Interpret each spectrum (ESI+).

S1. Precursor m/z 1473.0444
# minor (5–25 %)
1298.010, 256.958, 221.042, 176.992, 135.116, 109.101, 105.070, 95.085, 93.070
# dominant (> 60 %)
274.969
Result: Tentative composition C81H152NO17P2+. Retention time: 66.2 min.
Peak formulas, by exact mass: m/z 93.070 C7H9+; m/z 95.085 C7H11+; m/z 105.070 C8H9+; m/z 109.101 C8H13+; m/z 135.116 C10H15+; m/z 221.042 C4H14O8P+; m/z 1298.010 C75H142O14P+

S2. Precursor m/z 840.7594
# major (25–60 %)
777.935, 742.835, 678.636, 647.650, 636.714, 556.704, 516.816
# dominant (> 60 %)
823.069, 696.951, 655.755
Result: Tentative composition C51H102NO7+. This scan alone may not settle the call. Retention time: 66.7 min.

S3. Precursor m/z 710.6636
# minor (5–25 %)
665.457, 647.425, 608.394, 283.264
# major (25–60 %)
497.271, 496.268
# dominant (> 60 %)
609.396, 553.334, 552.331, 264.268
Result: Tentative composition C44H88NO5+. Some main peaks are unassigned, so the spectrum may be mixed. Retention time: 65.4 min.

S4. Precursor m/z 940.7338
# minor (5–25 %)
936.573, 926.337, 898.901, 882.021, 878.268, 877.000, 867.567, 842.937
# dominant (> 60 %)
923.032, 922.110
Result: Tentative composition C61H98NO6+. Retention time: 68.1 min.

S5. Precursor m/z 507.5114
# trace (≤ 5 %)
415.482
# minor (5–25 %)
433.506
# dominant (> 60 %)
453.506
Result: Tentative composition C34H67O2+. This scan alone may not settle the call. Retention time: 65.8 min.

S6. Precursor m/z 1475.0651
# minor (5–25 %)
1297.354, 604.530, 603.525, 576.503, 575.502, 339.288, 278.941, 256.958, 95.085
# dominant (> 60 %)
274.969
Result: Tentative composition C81H154NO17P2+. Retention time: 67.8 min.
Peak formulas, by exact mass: m/z 95.085 C7H11+; m/z 339.288 C21H39O3+

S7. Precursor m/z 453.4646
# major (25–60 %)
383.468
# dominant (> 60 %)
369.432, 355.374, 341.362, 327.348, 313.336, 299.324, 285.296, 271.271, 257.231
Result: Tentative composition C30H61O2+. Some main peaks are unassigned, so the spectrum may be mixed. Retention time: 65.8 min.

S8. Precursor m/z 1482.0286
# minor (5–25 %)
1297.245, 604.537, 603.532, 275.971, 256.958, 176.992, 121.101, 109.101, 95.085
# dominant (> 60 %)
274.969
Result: Tentative composition C81H150NaO17P2+. Likely class: Glycerophospholipids. What was isolated is the M+2 isotope of that ion. Retention time: 67.5 min.

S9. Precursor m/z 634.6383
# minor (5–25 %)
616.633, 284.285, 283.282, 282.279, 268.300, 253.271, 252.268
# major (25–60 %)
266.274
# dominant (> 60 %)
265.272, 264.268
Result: Tentative composition C42H82NO2+. What was isolated is the M+2 isotope of that ion. Retention time: 65.7 min.

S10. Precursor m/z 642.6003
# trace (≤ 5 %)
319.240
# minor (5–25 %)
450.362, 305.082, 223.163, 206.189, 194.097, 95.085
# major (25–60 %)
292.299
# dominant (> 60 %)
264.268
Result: Tentative composition C39H80NO5+. Likely class: Sphingolipids. Retention time: 65.1 min.
Peak formulas, by exact mass: m/z 95.085 C7H11+; m/z 206.189 C14H24N+; m/z 264.268 C18H34N+; m/z 292.299 C20H38N+

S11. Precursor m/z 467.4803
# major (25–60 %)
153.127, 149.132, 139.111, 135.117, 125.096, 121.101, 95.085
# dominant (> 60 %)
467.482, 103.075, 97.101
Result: Ion C31H63O2+, likely [M+H]+ of C31H62O2; structure open. Likely class: Fatty Acyls. Retention time: 66.8 min.
Chance of each structure for C31H62O2 [M+H]+: 0.12 Methyl triacontanoate, CCCCCCCCCCCCCCCCCCCCCCCCCCCCCC(=O)OC; 0.88 none of these
Peak formulas, by exact mass: m/z 95.085 C7H11+; m/z 97.101 C7H13+; m/z 103.075 C5H11O2+; m/z 121.101 C9H13+; m/z 125.096 C8H13O+; m/z 135.117 C10H15+; m/z 139.111 C9H15O+; m/z 149.132 C11H17+; m/z 153.127 C10H17O+; m/z 467.482 C31H63O2+ precursor

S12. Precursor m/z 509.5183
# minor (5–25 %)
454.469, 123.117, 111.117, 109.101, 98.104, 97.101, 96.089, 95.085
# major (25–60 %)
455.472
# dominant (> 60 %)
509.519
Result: Small ions: 123.117 C9H15+, 111.117 C8H15+, 109.101 C8H13+, 97.101 C7H13+, 95.085 C7H11+. Retention time: 65.9 min.

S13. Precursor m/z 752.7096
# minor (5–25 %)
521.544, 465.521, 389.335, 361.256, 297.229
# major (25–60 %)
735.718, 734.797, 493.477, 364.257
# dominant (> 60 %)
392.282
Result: Tentative composition C47H94NO5+. This scan alone may not settle the call. Some main peaks are unassigned, so the spectrum may be mixed. Retention time: 67.4 min.

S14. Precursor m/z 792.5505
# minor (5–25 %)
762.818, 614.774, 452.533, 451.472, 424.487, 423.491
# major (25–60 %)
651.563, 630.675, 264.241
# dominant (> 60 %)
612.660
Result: Ion formula C45H79NO8P+; adduct and structure open. This scan alone may not settle the call. Some main peaks are unassigned, so the spectrum may be mixed. Retention time: 66.2 min.

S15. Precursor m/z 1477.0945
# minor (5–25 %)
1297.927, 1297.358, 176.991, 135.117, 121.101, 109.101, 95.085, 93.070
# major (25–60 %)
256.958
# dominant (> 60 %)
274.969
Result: Small ions: 135.117 C10H15+, 121.101 C9H13+, 109.101 C8H13+, 95.085 C7H11+, 93.070 C7H9+. Retention time: 67.2 min.

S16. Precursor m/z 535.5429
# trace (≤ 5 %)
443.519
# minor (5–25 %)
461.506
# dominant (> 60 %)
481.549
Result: Tentative composition C36H71O2+. Another ion of the same compound would help confirm this. Some main peaks are unassigned, so the spectrum may be mixed. Retention time: 67.5 min.

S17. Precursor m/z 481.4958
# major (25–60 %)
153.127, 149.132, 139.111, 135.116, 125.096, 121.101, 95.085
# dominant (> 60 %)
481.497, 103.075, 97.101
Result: Tentative composition C32H65O2+. Likely class: Fatty Acyls. Retention time: 67.5 min.
Peak formulas, by exact mass: m/z 95.085 C7H11+; m/z 97.101 C7H13+; m/z 103.075 C5H11O2+; m/z 121.101 C9H13+; m/z 125.096 C8H13O+; m/z 135.116 C10H15+; m/z 139.111 C9H15O+; m/z 149.132 C11H17+; m/z 153.127 C10H17O+; m/z 481.497 C32H65O2+ precursor

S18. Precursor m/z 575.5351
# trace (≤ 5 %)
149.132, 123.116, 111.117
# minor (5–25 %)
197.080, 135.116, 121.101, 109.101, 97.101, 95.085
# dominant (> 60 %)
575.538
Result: Tentative composition C36H72NaO3+. Another ion of the same compound would help confirm this. Retention time: 67.6 min.
Peak formulas, by exact mass: m/z 95.085 C7H11+; m/z 97.101 C7H13+; m/z 109.101 C8H13+; m/z 111.117 C8H15+; m/z 121.101 C9H13+; m/z 123.116 C9H15+; m/z 135.116 C10H15+; m/z 149.132 C11H17+; m/z 575.538 C36H72NaO3+ precursor

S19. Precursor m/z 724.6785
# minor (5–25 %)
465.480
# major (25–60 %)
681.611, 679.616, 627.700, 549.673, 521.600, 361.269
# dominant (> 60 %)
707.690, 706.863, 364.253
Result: Tentative composition C45H90NO5+. This scan alone may not settle the call. Some main peaks are unassigned, so the spectrum may be mixed. Retention time: 66.3 min.

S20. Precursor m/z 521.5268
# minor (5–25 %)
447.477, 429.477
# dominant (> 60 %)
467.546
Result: Likely inorganic or metal-containing ion. This scan alone may not settle the call. Retention time: 66.7 min.

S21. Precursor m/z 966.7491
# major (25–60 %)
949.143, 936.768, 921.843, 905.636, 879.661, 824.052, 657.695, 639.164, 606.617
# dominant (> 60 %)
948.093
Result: Ion formula C63H100NO6+; adduct and structure open. This scan alone may not settle the call. Retention time: 68.3 min.

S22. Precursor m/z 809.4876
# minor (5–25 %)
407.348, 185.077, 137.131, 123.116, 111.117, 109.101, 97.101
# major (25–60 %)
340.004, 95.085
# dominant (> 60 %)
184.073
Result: Small ions: 123.116 C9H15+, 111.117 C8H15+, 109.101 C8H13+, 97.101 C7H13+, 95.085 C7H11+. Retention time: 67.4 min.

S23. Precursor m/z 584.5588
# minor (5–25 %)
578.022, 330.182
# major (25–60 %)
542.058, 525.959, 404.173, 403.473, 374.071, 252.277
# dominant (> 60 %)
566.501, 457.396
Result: Tentative composition C36H74NO4+. Retention time: 66.6 min.

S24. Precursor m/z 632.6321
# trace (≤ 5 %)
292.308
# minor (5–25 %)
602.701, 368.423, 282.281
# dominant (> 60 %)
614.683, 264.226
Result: Ion formula C42H82NO2+; adduct and structure open. This scan alone may not settle the call. Some main peaks are unassigned, so the spectrum may be mixed. Retention time: 65.6 min.

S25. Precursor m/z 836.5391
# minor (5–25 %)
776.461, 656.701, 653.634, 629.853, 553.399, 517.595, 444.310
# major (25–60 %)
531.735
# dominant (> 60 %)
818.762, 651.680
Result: Ion formula C46H79NO10P+; adduct and structure open. This scan alone may not settle the call. Retention time: 68.0 min.

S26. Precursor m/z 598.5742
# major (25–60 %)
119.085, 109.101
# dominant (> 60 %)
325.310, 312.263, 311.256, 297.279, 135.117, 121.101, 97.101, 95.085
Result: Tentative composition C37H76NO4+. Retention time: 67.1 min.
Peak formulas, by exact mass: m/z 95.085 C7H11+; m/z 97.101 C7H13+; m/z 109.101 C8H13+; m/z 119.085 C9H11+; m/z 121.101 C9H13+; m/z 135.117 C10H15+; m/z 297.279 C19H37O2+; m/z 325.310 C21H41O2+

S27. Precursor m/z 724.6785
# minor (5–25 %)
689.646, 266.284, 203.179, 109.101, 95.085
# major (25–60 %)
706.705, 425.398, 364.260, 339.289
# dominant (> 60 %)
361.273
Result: Tentative composition C45H90NO5+. This scan alone may not settle the call. Retention time: 68.2 min.
Peak formulas, by exact mass: m/z 95.085 C7H11+; m/z 109.101 C8H13+; m/z 203.179 C15H23+; m/z 266.284 C18H36N+; m/z 339.289 C21H39O3+; m/z 361.273 C23H37O3+; m/z 425.398 C27H53O3+

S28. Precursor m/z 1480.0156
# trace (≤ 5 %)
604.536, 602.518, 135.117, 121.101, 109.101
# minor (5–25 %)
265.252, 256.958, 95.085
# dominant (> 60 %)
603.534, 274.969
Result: Ion C81H150NaO17P2+, likely [M+Na]+ of C81H150O17P2; structure open. Likely class: Glycerophospholipids. Retention time: 67.3 min.
Peak formulas, by exact mass: m/z 95.085 C7H11+; m/z 109.101 C8H13+; m/z 121.101 C9H13+; m/z 135.117 C10H15+; m/z 256.958 C3H8NaO8P2+; m/z 265.252 C18H33O+; m/z 274.969 C3H10NaO9P2+

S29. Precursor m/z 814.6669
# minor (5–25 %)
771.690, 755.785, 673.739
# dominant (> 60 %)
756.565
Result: Tentative composition C54H88NO4+. This scan alone may not settle the call. Some main peaks are unassigned, so the spectrum may be mixed. Retention time: 65.6 min.

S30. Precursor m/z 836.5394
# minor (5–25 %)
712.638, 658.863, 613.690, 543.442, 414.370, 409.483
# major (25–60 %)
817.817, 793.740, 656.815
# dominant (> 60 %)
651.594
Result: Ion formula C46H79NO10P+; adduct and structure open. This scan alone may not settle the call. Retention time: 66.0 min.

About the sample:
Organism or sample type: Mus musculus
Instrument: LTQ Orbitrap Velos
Extract: MPLEx chloroform/methanol, lipid phase
Strain: C57BL/6J
Treatment: mock (PBS)
Method: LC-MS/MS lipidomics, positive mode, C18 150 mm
Material: brain cortex
Time: 2 days
Project: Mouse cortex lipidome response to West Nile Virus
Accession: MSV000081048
